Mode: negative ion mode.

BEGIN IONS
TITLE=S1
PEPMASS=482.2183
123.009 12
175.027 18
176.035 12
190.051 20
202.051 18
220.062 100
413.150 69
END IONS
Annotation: C27H32NO7-; most likely C27H33NO7 as [M-H]-. No structure assigned.
Fragment ions: 220.062 = C11H10NO4-; 202.051 = C11H8NO3-; 190.051 = C10H8NO3-; 176.035 = C9H6NO3-; 175.027 = C9H5NO3-•

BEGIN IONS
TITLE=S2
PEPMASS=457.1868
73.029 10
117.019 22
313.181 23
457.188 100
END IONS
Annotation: Ion formula C25H29O8-; adduct and structure open. A better scan would help confirm this.
Fragment ions: 457.188 = C25H29O8- (precursor); 313.181 = C20H25O3-; 117.019 = C4H5O4-; 73.029 = C3H5O2-

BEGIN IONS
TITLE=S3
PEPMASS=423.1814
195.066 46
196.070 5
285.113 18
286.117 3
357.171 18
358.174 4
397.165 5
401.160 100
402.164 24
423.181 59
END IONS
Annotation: Ion formula C25H27O6-; adduct and structure open. A better scan would help confirm this.

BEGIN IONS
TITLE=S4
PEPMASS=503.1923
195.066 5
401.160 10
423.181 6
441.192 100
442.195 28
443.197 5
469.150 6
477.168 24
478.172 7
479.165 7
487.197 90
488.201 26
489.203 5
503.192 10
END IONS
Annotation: Best ion formula, uncertain: C26H31O10-.

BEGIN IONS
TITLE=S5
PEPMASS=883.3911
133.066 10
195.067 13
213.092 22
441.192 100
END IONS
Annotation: Best ion formula, uncertain: C50H59O14-.
Fragment ions: 441.192 = C25H29O7-; 213.092 = C14H13O2-; 195.067 = C10H11O4-; 133.066 = C9H9O-

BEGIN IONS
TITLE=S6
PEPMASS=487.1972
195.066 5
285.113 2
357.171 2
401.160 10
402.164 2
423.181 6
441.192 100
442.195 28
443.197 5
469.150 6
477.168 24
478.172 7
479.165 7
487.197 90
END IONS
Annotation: Best ion formula, uncertain: C26H31O9-.
Fragment ions: 487.197 = C26H31O9- (precursor); 441.192 = C25H29O7- (CH2O2 lost); 423.181 = C25H27O6- (CH2O2 + H2O lost); 401.160 = C22H25O7- (C4H6O2 lost); 195.066 = C10H11O4-

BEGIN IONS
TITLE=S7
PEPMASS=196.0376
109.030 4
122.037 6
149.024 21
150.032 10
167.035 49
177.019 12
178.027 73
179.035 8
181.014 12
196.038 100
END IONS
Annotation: Tentative formulas, best first: C5H11NO5P- 0.69. Assuming C5H11NO5P-: main product ions: 178.027 C5H9NO4P-, 150.032 C4H9NO3P-. Mass differences fit H2O to 178.027, CH2O2 to 150.032.

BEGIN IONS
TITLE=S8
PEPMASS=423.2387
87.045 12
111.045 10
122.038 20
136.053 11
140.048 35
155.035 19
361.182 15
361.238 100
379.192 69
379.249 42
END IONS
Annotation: C23H35O7-; most likely C23H36O7 as [M-H]-. No structure assigned.
Fragment ions: 379.249 = C22H35O5- (CO2 lost); 361.238 = C22H33O4- (CH2O3 lost); 155.035 = C7H7O4-; 140.048 = C7H8O3-•; 136.053 = C8H8O2-•; 122.038 = C7H6O2-•; 111.045 = C6H7O2-; 87.045 = C4H7O2-

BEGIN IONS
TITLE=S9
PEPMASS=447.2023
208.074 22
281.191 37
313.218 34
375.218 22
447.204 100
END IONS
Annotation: C24H31O8-; most likely C24H32O8 as [M-H]-. No structure assigned.
Fragment ions: 447.204 = C24H31O8- (precursor); 375.218 = C22H31O5- (C2O3 lost); 313.218 = C21H29O2-; 281.191 = C20H25O-; 208.074 = C11H12O4-•

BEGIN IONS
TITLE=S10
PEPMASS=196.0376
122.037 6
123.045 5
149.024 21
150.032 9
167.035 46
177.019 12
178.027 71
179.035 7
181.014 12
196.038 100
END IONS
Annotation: Tentative formulas, best first: C5H11NO5P- 0.71. Assuming C5H11NO5P-: assigned ions: 178.027 C5H9NO4P-, 150.032 C4H9NO3P-. Mass differences fit H2O to 178.027, CH2O2 to 150.032.

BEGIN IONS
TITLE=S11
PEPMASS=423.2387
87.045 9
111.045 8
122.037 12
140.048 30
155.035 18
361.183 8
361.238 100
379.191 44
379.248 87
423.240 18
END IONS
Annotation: C23H35O7-; most likely C23H36O7 as [M-H]-. No structure assigned.
Fragment ions: 423.240 = C23H35O7- (precursor); 379.248 = C22H35O5- (CO2 lost); 361.238 = C22H33O4- (CH2O3 lost); 155.035 = C7H7O4-; 140.048 = C7H8O3-•; 122.037 = C7H6O2-•; 111.045 = C6H7O2-; 87.045 = C4H7O2-

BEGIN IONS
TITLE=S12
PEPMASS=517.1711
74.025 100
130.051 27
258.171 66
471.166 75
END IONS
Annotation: Best ion formula, uncertain: C26H29O11-. A better scan would help confirm this. Much of the strong signal is not assigned to this ion.

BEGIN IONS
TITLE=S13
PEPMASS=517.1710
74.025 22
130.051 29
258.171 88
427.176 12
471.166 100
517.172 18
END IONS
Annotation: Best ion formula, uncertain: C26H29O11-. A better scan would help confirm this. Much of the strong signal is not assigned to this ion.

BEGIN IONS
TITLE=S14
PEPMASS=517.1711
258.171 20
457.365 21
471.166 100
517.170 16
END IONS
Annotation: Best ion formula, uncertain: C26H29O11-.
Fragment ions: 517.170 = C26H29O11- (precursor); 471.166 = C25H27O9- (CH2O2 lost)

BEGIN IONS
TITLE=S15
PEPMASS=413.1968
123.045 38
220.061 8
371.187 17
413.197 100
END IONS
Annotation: C24H29O6-; most likely C24H30O6 as [M-H]-. No structure assigned.
Fragment ions: 413.197 = C24H29O6- (precursor); 371.187 = C22H27O5- (C2H2O lost); 123.045 = C7H7O2-
